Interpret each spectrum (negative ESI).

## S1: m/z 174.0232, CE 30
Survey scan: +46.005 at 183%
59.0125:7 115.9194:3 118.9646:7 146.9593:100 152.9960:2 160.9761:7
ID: Reads as inorganic or metal-containing ion. Confidence 0.80. Retention 13.2 min.

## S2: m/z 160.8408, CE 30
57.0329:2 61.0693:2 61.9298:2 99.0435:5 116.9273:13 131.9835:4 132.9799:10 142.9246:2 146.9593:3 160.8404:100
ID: Reads as inorganic or metal-containing ion. Confidence 0.80. Retention 13.2 min.

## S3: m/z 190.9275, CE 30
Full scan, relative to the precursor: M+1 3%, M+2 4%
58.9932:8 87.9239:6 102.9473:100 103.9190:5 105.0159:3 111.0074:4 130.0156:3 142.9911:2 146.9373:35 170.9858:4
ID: Reads as inorganic or metal-containing ion. Confidence 0.80. Retention 13.2 min.

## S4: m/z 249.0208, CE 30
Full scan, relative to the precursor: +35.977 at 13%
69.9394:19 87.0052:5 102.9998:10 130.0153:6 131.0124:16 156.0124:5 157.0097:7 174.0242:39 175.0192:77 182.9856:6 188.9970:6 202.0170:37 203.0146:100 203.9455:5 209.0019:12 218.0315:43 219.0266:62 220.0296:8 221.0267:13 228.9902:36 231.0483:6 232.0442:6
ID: Losses from the precursor: CH2O2 to 203.0146, C2H2O3 to 175.0192. Retention 13.3 min.

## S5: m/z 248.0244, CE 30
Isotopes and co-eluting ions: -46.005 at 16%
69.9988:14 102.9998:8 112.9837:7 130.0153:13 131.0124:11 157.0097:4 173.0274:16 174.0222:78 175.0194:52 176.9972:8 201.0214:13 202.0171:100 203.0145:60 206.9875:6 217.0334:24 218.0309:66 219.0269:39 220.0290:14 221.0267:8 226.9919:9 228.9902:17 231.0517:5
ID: Losses from the precursor: CH2O2 to 202.0171, C2H2O3 to 174.0222. Retention 13.3 min.

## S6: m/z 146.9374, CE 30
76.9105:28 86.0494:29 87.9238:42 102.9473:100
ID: Reads as inorganic or metal-containing ion. Confidence 0.80. Retention 13.3 min.

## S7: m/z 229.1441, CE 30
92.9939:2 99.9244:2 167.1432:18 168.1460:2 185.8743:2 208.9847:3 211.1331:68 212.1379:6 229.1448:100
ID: Losses from the precursor: H2O to 211.1331. Candidate ion formulas, none certain: C12H21O4- 0.96. If right, neutral C12H22O4, [M-H]-. Assuming C12H21O4-: fragments: 211.1331 C12H19O3-, 167.1432 C11H19O-. Retention 13.3 min.

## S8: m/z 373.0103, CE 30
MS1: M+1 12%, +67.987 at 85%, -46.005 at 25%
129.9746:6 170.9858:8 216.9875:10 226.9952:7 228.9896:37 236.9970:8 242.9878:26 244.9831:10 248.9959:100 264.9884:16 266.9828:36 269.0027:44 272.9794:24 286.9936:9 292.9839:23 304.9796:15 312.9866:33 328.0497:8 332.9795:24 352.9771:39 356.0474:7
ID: Reads as metal adduct ion. Confidence 0.61. Retention 13.3 min.

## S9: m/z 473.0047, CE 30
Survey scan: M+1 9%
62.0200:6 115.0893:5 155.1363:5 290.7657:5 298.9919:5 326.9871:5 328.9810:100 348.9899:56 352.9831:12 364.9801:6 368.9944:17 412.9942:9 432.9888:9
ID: Reads as inorganic or metal-containing ion. A better scan would help confirm this. Confidence 0.78. Retention 13.3 min.

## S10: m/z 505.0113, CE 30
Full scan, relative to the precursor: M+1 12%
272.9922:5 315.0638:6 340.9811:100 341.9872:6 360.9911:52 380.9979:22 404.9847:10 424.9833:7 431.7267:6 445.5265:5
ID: Reads as inorganic or metal-containing ion. A better scan would help confirm this. Confidence 0.78. Retention 13.3 min.

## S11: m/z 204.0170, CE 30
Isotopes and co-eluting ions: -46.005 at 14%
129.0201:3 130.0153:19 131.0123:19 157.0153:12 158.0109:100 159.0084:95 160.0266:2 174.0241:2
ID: Losses from the precursor: CH2O2 to 158.0109, C2H2O3 to 130.0153. Retention 13.3 min.

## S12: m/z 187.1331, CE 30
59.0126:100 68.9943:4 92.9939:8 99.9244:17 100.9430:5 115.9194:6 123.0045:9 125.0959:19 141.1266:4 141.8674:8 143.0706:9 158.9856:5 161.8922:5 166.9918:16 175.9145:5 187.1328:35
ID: Unknown. Retention 13.4 min.

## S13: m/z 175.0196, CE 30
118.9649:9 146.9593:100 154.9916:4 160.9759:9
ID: Reads as inorganic or metal-containing ion. Confidence 0.80. Retention 13.4 min.

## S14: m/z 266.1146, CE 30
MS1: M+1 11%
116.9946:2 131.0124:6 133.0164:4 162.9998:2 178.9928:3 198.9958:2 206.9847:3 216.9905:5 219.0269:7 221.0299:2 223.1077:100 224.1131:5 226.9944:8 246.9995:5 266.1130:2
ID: Tentative composition C12H16N3O4-. Confidence 0.80. Retention 13.4 min.
Peak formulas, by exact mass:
  223.1077 C11H15N2O3-
  266.1130 C12H16N3O4- precursor

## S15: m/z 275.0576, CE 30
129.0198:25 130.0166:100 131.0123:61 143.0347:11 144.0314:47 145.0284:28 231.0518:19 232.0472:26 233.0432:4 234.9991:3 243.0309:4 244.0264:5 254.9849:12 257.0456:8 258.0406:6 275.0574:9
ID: Probably not a sample metabolite as such: nickel adduct ion, NiC12H15N3O-. Confidence 0.51. Retention 13.5 min.

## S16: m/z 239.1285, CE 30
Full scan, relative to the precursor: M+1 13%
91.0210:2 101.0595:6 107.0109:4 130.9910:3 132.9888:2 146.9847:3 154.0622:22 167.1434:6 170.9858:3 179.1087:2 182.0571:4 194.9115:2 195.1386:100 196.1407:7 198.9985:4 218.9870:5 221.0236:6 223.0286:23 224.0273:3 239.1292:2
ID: Composition C13H19O4-; not identified further. A better scan would help confirm this. Retention 13.5 min.

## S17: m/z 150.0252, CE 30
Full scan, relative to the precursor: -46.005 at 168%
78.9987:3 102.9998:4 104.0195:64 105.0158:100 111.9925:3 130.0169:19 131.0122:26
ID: Losses from the precursor: HF to 130.0169, CH2O2 to 104.0195. Retention 13.5 min.

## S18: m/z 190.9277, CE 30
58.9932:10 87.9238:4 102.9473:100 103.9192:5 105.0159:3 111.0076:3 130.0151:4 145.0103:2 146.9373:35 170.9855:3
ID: Reads as inorganic or metal-containing ion. Confidence 0.80. Retention 13.6 min.

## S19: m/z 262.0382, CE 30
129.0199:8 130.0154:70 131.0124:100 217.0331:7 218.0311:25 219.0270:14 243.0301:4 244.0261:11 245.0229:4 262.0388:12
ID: Reads as metal adduct ion. Confidence 0.60. Retention 13.6 min.

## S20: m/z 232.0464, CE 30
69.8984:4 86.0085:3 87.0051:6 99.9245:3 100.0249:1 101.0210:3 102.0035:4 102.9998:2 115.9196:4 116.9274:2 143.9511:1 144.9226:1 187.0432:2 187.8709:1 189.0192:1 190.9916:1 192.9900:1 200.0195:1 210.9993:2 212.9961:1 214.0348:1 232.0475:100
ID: Losses from the precursor: H2O to 214.0348, CH4O to 200.0195. Retention 13.6 min.

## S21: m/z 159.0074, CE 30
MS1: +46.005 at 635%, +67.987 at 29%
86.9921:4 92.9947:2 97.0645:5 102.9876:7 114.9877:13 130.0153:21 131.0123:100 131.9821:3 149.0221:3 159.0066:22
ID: C9H3O3-; most likely C9H4O3 as [M-H]-. No structure assigned. Confidence 0.84. Retention 13.6 min.

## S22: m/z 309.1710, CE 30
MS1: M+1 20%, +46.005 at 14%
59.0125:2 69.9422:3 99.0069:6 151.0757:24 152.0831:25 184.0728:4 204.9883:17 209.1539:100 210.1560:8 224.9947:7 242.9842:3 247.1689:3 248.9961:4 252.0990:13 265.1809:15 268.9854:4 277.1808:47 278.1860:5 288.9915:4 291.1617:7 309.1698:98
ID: Tentative composition C17H25O5-. This spectrum alone may not be enough to confirm it. Confidence 0.78. Retention 13.6 min.
Peak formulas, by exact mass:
  151.0757 C9H11O2-
  152.0831 C9H12O2-•
  209.1539 C13H21O2-
  252.0990 C13H16O5-•
  309.1698 C17H25O5- precursor

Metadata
Sample origin: Homo sapiens
Instrument: Agilent 6545 QTOF
Run details: extract: 80% methanol; strain: MDA-MB-231; genotype: control (empty vector); material: breast cancer cells; chromatography: Reversed phase; Agilent InfityLab Poroshell 120 SB-C18 (100 x 2.1mm, 2.7um)
Dataset: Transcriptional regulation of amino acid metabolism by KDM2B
